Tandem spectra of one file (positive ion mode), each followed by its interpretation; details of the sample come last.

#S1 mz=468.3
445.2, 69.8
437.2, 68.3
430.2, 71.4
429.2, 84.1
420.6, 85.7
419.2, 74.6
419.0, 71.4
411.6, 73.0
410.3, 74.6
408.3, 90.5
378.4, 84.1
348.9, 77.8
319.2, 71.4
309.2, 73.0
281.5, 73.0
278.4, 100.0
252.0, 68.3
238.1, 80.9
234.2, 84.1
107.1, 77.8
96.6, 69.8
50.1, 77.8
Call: Ion formula probably C24H38NO8+. This spectrum alone may not be enough to confirm it. Retention time: 5.7 min.

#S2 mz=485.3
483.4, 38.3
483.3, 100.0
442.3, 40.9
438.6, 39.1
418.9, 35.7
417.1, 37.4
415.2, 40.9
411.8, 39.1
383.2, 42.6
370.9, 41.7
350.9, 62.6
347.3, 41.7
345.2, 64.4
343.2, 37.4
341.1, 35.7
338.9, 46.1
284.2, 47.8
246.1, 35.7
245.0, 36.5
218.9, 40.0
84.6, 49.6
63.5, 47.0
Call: Ion formula probably C30H45O5+. May be an in-source fragment. Retention time: 7.2 min.

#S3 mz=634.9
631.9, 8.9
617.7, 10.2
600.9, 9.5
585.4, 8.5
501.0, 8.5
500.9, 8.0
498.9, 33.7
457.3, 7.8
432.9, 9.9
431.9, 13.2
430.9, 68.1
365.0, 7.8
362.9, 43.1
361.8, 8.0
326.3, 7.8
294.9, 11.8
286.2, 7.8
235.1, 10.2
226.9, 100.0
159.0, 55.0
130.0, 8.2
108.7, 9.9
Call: Likely inorganic or metal-containing ion. A better scan would help confirm this. Retention time: 11.0 min.

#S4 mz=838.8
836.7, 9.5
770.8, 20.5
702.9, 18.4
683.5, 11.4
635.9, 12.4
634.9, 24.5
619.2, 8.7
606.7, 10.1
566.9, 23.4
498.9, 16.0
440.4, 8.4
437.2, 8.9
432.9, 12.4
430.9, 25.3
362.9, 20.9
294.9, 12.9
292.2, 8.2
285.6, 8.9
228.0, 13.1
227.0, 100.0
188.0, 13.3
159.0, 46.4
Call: Reads as salt cluster ion (C9H11N2O25Na11K+). A better scan would help confirm this. Retention time: 11.7 min.

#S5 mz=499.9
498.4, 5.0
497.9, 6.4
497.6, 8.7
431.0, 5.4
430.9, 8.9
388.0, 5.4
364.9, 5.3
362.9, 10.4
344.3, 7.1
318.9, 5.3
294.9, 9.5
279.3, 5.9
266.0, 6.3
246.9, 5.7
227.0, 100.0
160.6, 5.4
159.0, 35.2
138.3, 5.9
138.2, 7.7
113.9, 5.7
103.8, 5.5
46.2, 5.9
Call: Likely inorganic or metal-containing ion. A better scan would help confirm this. Retention time: 11.7 min.

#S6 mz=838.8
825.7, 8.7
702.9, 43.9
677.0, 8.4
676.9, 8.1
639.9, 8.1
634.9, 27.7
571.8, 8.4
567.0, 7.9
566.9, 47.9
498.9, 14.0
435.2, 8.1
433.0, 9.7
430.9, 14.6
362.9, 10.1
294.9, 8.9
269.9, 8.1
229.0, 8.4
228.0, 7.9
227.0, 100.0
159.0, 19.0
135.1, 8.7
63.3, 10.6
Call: Reads as salt cluster ion (C9H11N2O25Na11K+). A better scan would help confirm this. Retention time: 11.7 min.

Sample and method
Sample origin: Cyanobacteria
Acquired on: maXis
Preparation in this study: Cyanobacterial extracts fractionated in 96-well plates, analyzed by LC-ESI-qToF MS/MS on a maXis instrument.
This injection: method: LC-ESI-qToF MS/MS, maXis
Data set: Cyanobacteria
Repository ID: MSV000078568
